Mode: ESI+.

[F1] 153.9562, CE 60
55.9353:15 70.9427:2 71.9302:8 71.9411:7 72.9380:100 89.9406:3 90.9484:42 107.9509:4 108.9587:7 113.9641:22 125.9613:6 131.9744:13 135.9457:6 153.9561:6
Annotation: Likely inorganic or metal-containing ion. Retention time: 0.0 min.

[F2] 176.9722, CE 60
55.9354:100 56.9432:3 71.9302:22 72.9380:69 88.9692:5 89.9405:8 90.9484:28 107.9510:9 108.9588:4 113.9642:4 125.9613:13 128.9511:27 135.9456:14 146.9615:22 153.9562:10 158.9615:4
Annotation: Likely inorganic or metal-containing ion. Retention time: 0.0 min.

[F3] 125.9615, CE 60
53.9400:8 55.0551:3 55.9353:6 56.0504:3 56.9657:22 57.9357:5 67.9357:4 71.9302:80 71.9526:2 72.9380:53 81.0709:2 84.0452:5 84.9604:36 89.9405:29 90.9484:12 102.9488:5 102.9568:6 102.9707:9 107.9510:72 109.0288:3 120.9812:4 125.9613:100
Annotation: Likely inorganic or metal-containing ion. The spectrum may be mixed. Retention time: 0.0 min.

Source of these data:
Species: Rattus norvegicus
Acquired on: Thermo Q Exactive Orbitrap
Preparation in this study: Feces (100 mg) extracted with 75% methanol, sonicated, centrifuged and filtered; reversed-phase UPLC HSS T3 column, Thermo Q Exactive Orbitrap.
Health: CCl4-induced liver fibrosis
Treatment: normal saline (CCl4 model control)
Time: 2 weeks
Material: feces
Data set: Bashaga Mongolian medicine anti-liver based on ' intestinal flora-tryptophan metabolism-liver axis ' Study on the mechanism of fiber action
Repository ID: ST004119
